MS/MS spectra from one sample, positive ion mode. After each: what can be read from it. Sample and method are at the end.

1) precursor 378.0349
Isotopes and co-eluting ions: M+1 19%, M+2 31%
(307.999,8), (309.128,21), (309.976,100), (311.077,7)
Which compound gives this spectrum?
Reads as inorganic or metal-containing ion. This scan alone may not settle the call. (p = 0.78). Retention time: 16.0 min. CE 35.

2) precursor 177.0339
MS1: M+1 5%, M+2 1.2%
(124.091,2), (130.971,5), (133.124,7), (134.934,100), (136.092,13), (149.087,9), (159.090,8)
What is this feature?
Reads as inorganic or metal-containing ion. This scan alone may not settle the call. (p = 0.78). Retention time: 16.1 min. CE 35.

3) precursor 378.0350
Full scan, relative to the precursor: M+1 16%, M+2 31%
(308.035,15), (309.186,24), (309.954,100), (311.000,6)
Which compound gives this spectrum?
Reads as inorganic or metal-containing ion. This scan alone may not settle the call. (p = 0.78). Retention time: 16.3 min. CE 35.

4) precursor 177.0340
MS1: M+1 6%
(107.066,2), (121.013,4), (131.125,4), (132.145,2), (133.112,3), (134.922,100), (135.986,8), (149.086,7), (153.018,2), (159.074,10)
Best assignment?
Reads as inorganic or metal-containing ion. (p = 0.80). Retention time: 16.3 min. CE 35.

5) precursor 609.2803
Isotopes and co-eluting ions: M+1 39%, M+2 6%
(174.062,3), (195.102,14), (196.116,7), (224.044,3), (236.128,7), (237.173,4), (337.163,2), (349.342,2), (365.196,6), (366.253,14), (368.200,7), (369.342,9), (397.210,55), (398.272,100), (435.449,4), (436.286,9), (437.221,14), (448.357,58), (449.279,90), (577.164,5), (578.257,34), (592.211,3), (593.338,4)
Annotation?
Tentative composition C33H41N2O9+. (p = 0.52). Retention time: 16.0 min. CE 35.
Peaks: 449.279 C28H37N2O3+ (C5H4O6 lost); 436.286 C28H38NO3+ (C5H3NO6 lost); 397.210 C23H29N2O4+; 368.200 C26H26NO+; 365.196 C20H29O6+; 236.128 C13H18NO3+; 195.102 C11H15O3+
Candidates for C33H40N2O9 [M+H]+, with the chance of each: Reserpine, COC(=O)C1C2CC3c4[nH]c5cc(OC)ccc5c4CCN3CC2CC(OC(=O)c2cc(OC)c(OC)c(OC)c2)C1OC: 30%; Methoserpidine, COC(=O)C1C2CC3c4[nH]c5ccc(OC)cc5c4CCN3CC2CC(OC(=O)c2cc(OC)c(OC)c(OC)c2)C1OC: 12%; other: 58%

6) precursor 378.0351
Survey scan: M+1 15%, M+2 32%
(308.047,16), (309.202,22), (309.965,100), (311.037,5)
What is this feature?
Reads as inorganic or metal-containing ion. This scan alone may not settle the call. (p = 0.78). Retention time: 16.2 min. CE 35.

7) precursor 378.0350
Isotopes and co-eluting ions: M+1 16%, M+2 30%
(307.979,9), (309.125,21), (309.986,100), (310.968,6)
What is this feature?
Reads as inorganic or metal-containing ion. This scan alone may not settle the call. (p = 0.78). Retention time: 16.1 min. CE 35.

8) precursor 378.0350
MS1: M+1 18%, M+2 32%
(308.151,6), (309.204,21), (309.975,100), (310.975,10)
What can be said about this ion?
Reads as inorganic or metal-containing ion. (p = 0.65). Retention time: 16.3 min. CE 35.

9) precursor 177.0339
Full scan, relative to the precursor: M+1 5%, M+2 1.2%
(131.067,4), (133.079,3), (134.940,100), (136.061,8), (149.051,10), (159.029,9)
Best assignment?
Reads as inorganic or metal-containing ion. This scan alone may not settle the call. (p = 0.78). Retention time: 16.0 min. CE 35.

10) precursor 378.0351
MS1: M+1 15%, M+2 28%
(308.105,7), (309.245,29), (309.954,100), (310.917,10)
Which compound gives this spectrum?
Reads as inorganic or metal-containing ion. This scan alone may not settle the call. (p = 0.78). Retention time: 16.1 min. CE 35.

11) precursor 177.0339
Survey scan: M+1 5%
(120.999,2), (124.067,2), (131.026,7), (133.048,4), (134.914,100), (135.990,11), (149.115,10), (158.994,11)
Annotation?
Reads as inorganic or metal-containing ion. This scan alone may not settle the call. (p = 0.78). Retention time: 16.3 min. CE 35.

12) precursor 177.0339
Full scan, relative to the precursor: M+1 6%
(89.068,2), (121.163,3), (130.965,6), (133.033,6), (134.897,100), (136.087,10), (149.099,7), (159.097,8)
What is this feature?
Reads as inorganic or metal-containing ion. This scan alone may not settle the call. (p = 0.78). Retention time: 16.1 min. CE 35.

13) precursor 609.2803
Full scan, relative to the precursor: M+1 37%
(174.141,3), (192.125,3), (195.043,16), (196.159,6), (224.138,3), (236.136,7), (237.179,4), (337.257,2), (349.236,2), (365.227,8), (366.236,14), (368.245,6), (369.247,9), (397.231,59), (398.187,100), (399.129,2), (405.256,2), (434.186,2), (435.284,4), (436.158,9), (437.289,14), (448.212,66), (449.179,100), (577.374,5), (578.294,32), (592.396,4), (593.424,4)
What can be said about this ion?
[M+H]+ of C33H40N2O9; best candidate, uncertain: Reserpine, COC(=O)C1C2CC3c4[nH]c5cc(OC)ccc5c4CCN3CC2CC(OC(=O)c2cc(OC)c(OC)c(OC)c2)C1OC. This scan alone may not settle the call. (p = 0.52). Retention time: 16.1 min. CE 35.
Peaks: 448.212 C27H30NO5+ (C6H11NO4 lost); 436.158 C21H26NO9+ (C12H15N lost); 368.245 C20H34NO5+; 237.179 C10H25N2O4+; 195.043 C13H7O2+
Candidates for C33H40N2O9 [M+H]+, with the chance of each: Reserpine, COC(=O)C1C2CC3c4[nH]c5cc(OC)ccc5c4CCN3CC2CC(OC(=O)c2cc(OC)c(OC)c(OC)c2)C1OC: 52%; Methoserpidine, COC(=O)C1C2CC3c4[nH]c5ccc(OC)cc5c4CCN3CC2CC(OC(=O)c2cc(OC)c(OC)c(OC)c2)C1OC: 19%; COC(=O)C1C2CC3C4N=c5cc(OC)ccc5=C4CCN3CC2CC(OC(=O)c2cc(OC)c(OC)c(OC)c2)C1OC: 4%; other: 25%

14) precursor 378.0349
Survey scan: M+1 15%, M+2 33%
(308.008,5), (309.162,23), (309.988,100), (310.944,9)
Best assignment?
Reads as inorganic or metal-containing ion. (p = 0.80). Retention time: 16.1 min. CE 35.

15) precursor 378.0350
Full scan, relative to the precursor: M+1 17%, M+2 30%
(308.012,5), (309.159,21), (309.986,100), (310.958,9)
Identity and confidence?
Reads as inorganic or metal-containing ion. (p = 0.80). Retention time: 16.3 min. CE 35.

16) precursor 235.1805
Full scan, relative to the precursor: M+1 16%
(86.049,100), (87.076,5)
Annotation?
Tentative composition C14H23N2O+. (p = 0.66). Retention time: 16.1 min. CE 35.

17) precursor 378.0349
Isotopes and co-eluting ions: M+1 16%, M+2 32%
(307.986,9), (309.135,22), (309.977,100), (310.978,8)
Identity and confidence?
Reads as inorganic or metal-containing ion. This scan alone may not settle the call. (p = 0.78). Retention time: 16.2 min. CE 35.

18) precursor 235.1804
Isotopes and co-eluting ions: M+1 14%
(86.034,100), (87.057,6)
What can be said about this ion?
Tentative composition C14H23N2O+. Much of the strong signal is not assigned to this ion. Retention time: 16.0 min. CE 35.

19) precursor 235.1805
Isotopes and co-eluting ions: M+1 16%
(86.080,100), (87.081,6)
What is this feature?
Tentative composition C14H23N2O+. Much of the strong signal is not assigned to this ion. Retention time: 16.3 min. CE 35.

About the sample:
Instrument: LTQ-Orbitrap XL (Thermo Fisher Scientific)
Sample metadata: a blank or control run
Title: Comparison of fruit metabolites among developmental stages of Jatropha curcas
